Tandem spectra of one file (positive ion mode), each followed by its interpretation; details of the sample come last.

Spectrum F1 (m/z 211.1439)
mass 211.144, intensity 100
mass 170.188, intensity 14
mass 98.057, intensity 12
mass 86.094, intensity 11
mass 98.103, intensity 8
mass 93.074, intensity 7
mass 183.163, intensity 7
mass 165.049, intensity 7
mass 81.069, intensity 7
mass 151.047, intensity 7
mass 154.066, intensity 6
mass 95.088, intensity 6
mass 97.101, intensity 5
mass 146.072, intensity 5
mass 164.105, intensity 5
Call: Ion formula C11H19N2O2+; adduct and structure open. This scan alone may not settle the call. RT = 518 s

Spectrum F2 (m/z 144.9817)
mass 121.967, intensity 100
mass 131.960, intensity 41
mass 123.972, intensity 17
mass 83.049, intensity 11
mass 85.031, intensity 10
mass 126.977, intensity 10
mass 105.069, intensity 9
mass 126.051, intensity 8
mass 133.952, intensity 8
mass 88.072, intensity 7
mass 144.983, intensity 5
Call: Tentative composition C5H2N2NaS+. This scan alone may not settle the call. Much of the strong signal is not assigned to this ion. RT = 521 s

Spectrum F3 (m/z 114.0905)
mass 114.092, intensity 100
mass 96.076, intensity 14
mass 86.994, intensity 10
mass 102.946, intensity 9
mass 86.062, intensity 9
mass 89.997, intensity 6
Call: Tentative composition C6H12NO+. This scan alone may not settle the call. RT = 560 s

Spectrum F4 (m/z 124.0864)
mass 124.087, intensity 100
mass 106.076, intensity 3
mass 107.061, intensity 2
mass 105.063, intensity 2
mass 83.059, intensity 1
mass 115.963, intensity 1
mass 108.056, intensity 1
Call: Ion formula C6H10N3+; adduct and structure open. RT = 492 s

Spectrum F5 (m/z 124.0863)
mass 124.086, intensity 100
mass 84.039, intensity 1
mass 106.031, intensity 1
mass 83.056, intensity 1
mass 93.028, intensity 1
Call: Tentative composition C6H10N3+. RT = 515 s

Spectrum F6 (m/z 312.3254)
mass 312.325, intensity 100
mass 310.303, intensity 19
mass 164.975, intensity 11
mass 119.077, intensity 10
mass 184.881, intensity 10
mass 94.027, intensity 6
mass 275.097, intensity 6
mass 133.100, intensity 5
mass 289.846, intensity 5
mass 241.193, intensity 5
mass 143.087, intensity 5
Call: Tentative composition C20H42NO+. This scan alone may not settle the call. RT = 461 s

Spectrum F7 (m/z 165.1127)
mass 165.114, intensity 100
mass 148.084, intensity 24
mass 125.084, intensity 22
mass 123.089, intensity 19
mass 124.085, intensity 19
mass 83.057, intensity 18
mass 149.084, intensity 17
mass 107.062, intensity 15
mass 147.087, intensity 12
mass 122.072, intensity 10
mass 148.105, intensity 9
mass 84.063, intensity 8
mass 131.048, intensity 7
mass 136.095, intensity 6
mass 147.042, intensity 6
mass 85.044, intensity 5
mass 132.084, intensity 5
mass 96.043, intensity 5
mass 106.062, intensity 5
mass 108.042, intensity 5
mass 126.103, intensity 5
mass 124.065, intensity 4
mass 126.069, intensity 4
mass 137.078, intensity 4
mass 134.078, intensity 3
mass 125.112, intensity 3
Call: Tentative composition C8H13N4+. RT = 599 s

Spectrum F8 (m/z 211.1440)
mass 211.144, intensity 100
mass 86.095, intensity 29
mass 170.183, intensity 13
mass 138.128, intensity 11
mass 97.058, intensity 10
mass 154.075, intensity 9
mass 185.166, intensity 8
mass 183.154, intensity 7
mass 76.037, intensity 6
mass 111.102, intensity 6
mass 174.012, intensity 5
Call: Likely formula C11H18N2O2 ([M+H]+, ion C11H19N2O2+). RT = 486 s

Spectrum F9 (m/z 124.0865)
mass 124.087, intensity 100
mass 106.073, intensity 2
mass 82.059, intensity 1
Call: Ion formula C6H10N3+; adduct and structure open. This scan alone may not settle the call. RT = 538 s

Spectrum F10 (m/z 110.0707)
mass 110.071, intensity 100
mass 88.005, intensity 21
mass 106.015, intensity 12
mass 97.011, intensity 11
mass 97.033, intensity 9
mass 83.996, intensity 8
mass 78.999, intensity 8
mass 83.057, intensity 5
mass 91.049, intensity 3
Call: Likely formula C5H7N3 ([M+H]+, ion C5H8N3+). RT = 590 s

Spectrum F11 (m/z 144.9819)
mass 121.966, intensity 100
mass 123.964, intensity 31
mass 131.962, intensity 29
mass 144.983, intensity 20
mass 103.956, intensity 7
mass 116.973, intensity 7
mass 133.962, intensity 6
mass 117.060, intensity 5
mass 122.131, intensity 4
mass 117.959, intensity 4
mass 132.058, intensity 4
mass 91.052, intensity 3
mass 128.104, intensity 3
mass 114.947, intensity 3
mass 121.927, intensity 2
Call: Reads as inorganic or metal-containing ion. (p = 0.80). RT = 555 s

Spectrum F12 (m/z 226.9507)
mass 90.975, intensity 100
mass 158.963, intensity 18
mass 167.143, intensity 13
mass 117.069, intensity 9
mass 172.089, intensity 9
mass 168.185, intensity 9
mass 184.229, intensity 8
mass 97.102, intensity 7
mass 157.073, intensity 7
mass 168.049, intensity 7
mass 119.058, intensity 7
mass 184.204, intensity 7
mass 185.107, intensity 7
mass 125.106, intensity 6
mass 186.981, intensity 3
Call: Probably not a sample metabolite as such: salt cluster ion, C3H3O6Na4+. This scan alone may not settle the call. (p = 0.95). RT = 598 s

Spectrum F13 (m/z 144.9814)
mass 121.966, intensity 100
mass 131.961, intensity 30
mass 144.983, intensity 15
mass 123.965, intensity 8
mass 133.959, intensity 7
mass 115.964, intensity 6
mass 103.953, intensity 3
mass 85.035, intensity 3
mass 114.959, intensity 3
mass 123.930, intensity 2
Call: Reads as inorganic or metal-containing ion. (p = 0.80). RT = 587 s

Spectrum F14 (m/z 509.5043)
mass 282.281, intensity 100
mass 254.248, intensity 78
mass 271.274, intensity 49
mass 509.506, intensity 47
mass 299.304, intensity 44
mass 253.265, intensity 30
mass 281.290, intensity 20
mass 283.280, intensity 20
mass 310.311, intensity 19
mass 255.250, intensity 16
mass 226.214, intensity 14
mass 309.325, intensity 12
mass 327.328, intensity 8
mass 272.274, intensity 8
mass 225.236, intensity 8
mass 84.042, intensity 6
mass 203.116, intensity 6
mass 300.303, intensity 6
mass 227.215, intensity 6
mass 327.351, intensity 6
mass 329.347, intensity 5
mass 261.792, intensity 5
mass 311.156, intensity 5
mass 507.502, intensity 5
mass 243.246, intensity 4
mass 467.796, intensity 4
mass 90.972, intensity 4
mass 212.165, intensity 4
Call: Likely formula C32H64N2O2 ([M+H]+, ion C32H65N2O2+). (p = 0.92). RT = 560 s.
Peaks: 226.214 C14H28NO+; 253.265 C16H33N2+; 254.248 C16H32NO+; 271.274 C16H35N2O+; 299.304 C18H39N2O+; 309.325 C20H41N2+; 310.311 C20H40NO+; 509.506 C32H65N2O2+ precursor
Chance of each structure for C32H64N2O2 [M+H]+: N-[2-(tetradecanoylamino)ethyl]hexadecanamide, CCCCCCCCCCCCCCCC(=O)NCCNC(=O)CCCCCCCCCCCCC 0.50; other 0.50

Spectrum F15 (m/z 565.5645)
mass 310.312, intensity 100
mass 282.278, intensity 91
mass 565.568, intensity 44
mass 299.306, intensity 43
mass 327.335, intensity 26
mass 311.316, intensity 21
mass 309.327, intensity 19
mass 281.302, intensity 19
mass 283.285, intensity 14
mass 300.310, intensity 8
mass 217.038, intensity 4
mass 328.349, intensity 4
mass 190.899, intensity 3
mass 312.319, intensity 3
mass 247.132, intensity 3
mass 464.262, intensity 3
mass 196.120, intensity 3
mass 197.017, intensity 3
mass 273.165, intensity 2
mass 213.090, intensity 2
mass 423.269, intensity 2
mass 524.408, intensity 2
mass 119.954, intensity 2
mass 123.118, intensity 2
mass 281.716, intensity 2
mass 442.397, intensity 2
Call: Ion formula C36H73N2O2+; adduct and structure open. (p = 1.00). RT = 571 s.
Peaks: 282.278 C18H36NO+; 299.306 C18H39N2O+; 309.327 C20H41N2+; 327.335 C20H43N2O+; 565.568 C36H73N2O2+ precursor

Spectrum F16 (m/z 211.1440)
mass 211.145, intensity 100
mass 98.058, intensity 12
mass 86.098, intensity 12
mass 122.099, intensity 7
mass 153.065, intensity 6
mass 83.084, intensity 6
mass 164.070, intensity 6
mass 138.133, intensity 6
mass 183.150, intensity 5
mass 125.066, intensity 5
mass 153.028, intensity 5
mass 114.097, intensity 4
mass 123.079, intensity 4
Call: Likely formula C11H18N2O2 ([M+H]+, ion C11H19N2O2+). RT = 552 s

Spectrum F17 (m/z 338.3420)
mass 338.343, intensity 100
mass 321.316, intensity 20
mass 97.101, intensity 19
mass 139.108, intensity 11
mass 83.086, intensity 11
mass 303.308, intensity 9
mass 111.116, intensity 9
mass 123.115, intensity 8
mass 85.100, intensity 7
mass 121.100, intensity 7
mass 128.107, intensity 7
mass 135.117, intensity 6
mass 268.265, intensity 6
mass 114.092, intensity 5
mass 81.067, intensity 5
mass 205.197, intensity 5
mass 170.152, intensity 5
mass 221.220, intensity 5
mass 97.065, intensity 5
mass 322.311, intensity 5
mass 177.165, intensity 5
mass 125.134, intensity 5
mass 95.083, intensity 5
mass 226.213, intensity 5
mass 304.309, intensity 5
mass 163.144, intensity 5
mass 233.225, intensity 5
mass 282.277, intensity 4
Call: Ion formula C22H44NO+; adduct and structure open. RT = 467 s

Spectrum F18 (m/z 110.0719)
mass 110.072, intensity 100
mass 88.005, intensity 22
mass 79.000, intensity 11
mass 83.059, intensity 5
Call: Ion formula C5H8N3+; adduct and structure open. This scan alone may not settle the call. RT = 601 s

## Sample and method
Species named by the depositors: Homo sapiens
Instrument: maXis
Method: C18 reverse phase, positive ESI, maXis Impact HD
Strain: Fusobacterium sp. OBRC1
Material: culture supernatant
Setting: anaerobic
Medium: brain heart infusion broth
Extract: SPE, 100% methanol elution
Title: HMP cultures full set
Keywords: bacteria, cultures, gut
